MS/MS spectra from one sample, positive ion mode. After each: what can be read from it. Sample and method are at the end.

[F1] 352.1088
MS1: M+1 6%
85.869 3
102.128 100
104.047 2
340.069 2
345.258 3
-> Small ions: 102.128 C6H16N+. Candidate ion formulas, none certain: C9H22NO13+ (score 0.47, explains 70%). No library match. Observed at 726 s. CE 25.

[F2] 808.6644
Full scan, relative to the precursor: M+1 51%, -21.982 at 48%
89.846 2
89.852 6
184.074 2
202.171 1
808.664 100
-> Composition C46H91NNaO8+; not identified further. Another ion of the same compound would help confirm this. Observed at 739 s. CE 25.

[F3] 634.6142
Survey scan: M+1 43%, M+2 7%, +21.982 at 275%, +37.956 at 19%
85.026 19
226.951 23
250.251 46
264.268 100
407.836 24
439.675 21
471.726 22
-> Composition C41H80NO3+; not identified further. This scan alone may not settle the call. Observed at 748 s. CE 25.

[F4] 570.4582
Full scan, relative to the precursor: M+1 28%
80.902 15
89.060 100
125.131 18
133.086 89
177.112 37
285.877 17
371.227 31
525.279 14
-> Ion formula probably C29H64NO9+. This spectrum alone may not be enough to confirm it. (p = 0.63). Observed at 750 s. CE 25.
Peaks:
  89.060: C4H9O2+
  133.086: C6H13O3+

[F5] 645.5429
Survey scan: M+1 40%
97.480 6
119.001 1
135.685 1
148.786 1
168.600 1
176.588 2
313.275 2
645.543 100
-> Composition C39H74NaO5+; not identified further. This scan alone may not settle the call. Observed at 761 s. CE 25.

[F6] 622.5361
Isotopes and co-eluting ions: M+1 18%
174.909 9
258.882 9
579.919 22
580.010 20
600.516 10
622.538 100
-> Reads as inorganic or metal-containing ion. (p = 0.65). Observed at 765 s. CE 25.

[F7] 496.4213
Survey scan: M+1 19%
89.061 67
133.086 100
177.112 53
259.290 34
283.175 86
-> Ion formula probably C26H58NO7+. This spectrum alone may not be enough to confirm it. Observed at 798 s. CE 25.

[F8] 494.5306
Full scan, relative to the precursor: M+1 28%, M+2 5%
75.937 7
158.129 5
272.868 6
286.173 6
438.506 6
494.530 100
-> Reads as inorganic or metal-containing ion. (p = 0.65). Observed at 819 s. CE 25.

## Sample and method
Species: Homo sapiens
Acquired on: Thermo Q Exactive Orbitrap
This injection: blank or medium control
Medium: DMEM with 10% fetal bovine serum
Material: renal cancer cells
Strain: RCC4
Method: positive ion mode
Extract: methanol-chloroform lipid extraction
Genotype: control shRNA (shNC)
Dataset: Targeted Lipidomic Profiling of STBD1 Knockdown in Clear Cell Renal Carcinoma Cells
